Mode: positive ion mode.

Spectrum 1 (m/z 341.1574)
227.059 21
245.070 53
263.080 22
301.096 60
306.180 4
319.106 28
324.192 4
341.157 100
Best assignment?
The ion is C15H26NaO7+. This ion alone may not settle the call. Much of the strong signal is not assigned to this ion. Eluted at 3.1 min.

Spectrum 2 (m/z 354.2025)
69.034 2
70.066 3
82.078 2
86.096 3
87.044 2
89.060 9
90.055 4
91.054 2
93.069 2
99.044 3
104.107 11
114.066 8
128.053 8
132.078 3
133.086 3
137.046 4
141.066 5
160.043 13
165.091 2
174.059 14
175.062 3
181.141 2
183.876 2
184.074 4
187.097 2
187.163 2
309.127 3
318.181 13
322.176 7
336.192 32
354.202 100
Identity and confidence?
Ion formula probably C17H28N3O5+. This ion alone may not settle the call. Eluted at 3.1 min.
Annotated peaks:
  69.034 = C4H5O+
  70.066 = C4H8N+
  86.096 = C5H12N+
  87.044 = C4H7O2+
  90.055 = C3H8NO2+
  91.054 = C7H7+
  93.069 = C7H9+
  99.044 = C5H7O2+
  104.107 = C5H14NO+
  114.066 = C4H8N3O+
  141.066 = C6H9N2O2+
  165.091 = C10H13O2+
  184.074 = C9H12O4+•
  187.097 = C9H15O4+
  318.181 = C17H24N3O3+ (loss of 2 H2O)
  322.176 = C16H24N3O4+ (loss of CH4O)
  336.192 = C17H26N3O4+ (loss of H2O)
  354.202 = C17H28N3O5+ precursor

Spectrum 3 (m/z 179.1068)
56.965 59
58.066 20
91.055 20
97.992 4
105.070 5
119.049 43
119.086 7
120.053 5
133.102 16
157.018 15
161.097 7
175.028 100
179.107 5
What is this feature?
The ion is C11H15O2+. May be an in-source fragment. Eluted at 3.2 min.

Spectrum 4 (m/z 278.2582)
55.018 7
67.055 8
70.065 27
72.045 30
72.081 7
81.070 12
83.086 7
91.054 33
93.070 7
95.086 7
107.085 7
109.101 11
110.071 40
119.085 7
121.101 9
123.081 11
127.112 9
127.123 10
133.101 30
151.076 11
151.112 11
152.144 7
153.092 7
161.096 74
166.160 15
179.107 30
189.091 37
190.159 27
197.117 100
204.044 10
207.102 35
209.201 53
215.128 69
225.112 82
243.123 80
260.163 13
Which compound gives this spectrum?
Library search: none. Formula: undetermined. Fragments with one fitting formula: 166.160 C11H20N+, 152.144 C10H18N+, 133.101 C10H13+, 127.123 C7H15N2+, 121.101 C9H13+, 119.085 C9H11+, 110.071 C5H8N3+, 109.101 C8H13+, 107.085 C8H11+, 95.086 C7H11+, 93.070 C7H9+, 91.054 C7H7+, 83.086 C6H11+, 81.070 C6H9+, 72.081 C4H10N+, 72.045 C3H6NO+, 70.065 C4H8N+, 67.055 C5H7+, 55.018 C3H3O+. Eluted at 3.1 min.

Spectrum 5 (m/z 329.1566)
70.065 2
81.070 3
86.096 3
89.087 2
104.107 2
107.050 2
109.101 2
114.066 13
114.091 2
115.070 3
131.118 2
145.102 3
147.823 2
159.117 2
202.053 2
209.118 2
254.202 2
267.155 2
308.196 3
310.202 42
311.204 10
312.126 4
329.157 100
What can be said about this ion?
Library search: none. Formula: undetermined. Fragments with one fitting formula: 159.117 C12H15+, 145.102 C11H13+, 109.101 C8H13+, 104.107 C5H14NO+, 86.096 C5H12N+, 81.070 C6H9+. Eluted at 3.1 min.

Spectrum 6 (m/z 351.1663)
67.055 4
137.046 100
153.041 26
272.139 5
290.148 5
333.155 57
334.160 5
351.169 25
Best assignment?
Ion formula probably C16H23N4O5+. Eluted at 3.1 min.
Annotated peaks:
  67.055 = C5H7+
  137.046 = C5H5N4O+
  153.041 = C5H5N4O2+
  272.139 = C15H18N3O2+ (loss of CH5NO3)
  333.155 = C16H21N4O4+ (loss of H2O)
  351.169 = C16H23N4O5+ precursor

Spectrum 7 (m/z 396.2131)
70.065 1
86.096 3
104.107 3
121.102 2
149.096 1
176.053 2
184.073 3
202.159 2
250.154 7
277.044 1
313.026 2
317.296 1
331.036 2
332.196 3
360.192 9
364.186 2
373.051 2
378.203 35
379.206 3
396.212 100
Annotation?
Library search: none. Candidate ion formulas, none certain: C19H30N3O6+ (score 0.69, explains 70%). The first would be C19H29N3O6 as [M+H]+. Under C19H30N3O6+: peaks explained: 378.203 C19H28N3O5+, 364.186 C18H26N3O5+, 360.192 C19H26N3O4+, 332.196 C18H26N3O3+, 250.154 C13H20N3O2+, 202.159 C14H20N+, 149.096 C10H13O+, 121.102 C9H13+, 104.107 C5H14NO+, 86.096 C5H12N+, 70.065 C4H8N+. Mass differences fit H2O to 378.203, 2 H2O to 360.192. Eluted at 3.2 min.

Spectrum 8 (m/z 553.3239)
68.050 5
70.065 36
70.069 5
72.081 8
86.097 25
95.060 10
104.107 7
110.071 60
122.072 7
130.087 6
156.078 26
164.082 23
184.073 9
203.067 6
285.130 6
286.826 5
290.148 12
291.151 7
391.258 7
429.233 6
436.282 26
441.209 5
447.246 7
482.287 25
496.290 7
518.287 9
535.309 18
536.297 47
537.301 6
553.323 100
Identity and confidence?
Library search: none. Candidate ion formulas, none certain: C27H45N4O8+ (score 0.43, explains 95%). Mass differences fit NH3 to 536.297, H2O + NH3 to 518.287. Fragments with one fitting formula: 130.087 C6H12NO2+, 110.071 C5H8N3+, 104.107 C5H14NO+, 95.060 C5H7N2+, 86.097 C5H12N+, 72.081 C4H10N+, 70.065 C4H8N+, 68.050 C4H6N+. Eluted at 3.1 min.
